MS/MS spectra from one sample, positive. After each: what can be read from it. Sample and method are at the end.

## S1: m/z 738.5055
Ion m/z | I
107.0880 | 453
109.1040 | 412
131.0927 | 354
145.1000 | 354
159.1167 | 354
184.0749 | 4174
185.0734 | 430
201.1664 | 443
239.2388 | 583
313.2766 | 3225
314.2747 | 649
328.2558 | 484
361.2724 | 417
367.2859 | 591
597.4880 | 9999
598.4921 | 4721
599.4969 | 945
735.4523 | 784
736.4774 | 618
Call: Ion formula C41H73NO8P+; adduct and structure open. Likely class: Glycerophospholipids. Estimated probability 1.00. Eluted at 631 s.
Peak assignments: 184.0749 = C5H15NO4P+; 239.2388 = C16H31O+; 313.2766 = C19H37O3+; 367.2859 = C22H39O4+

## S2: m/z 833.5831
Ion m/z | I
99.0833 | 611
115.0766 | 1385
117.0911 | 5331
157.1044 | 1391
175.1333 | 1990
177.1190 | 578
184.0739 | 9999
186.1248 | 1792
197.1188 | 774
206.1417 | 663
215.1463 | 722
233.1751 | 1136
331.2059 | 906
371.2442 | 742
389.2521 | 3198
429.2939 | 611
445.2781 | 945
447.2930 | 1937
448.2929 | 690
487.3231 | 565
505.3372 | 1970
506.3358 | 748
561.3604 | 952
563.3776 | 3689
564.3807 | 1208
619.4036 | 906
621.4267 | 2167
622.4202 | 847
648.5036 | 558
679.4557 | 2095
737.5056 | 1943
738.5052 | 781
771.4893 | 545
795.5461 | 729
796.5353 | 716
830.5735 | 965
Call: Tentative composition C47H82N2O8P+. Eluted at 632 s.
Peak assignments: 115.0766 = C6H11O2+; 117.0911 = C6H13O2+; 175.1333 = C9H19O3+; 184.0739 = C5H15NO4P+; 197.1188 = C11H17O3+; 233.1751 = C12H25O4+; 563.3776 = C32H54NO5P+•; 621.4267 = C31H62N2O8P+; 648.5036 = C42H66NO4+; 737.5056 = C44H70N2O5P+

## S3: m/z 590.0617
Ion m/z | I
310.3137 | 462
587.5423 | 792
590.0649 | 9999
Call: Likely inorganic or metal-containing ion. This scan alone may not settle the call. Estimated probability 0.78. Eluted at 644 s.

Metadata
Source given for the study: food metagenome
Acquired on: maXis
Study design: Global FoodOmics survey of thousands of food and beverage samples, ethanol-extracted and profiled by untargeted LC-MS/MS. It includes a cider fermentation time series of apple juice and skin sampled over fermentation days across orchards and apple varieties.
Material: food
Extract: ethanol-water
Method: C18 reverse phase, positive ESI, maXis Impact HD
Title: GFOP - Food - Plate1-26;28
Keywords: Food, Global FoodOmics, GFOP, Beverage
MassIVE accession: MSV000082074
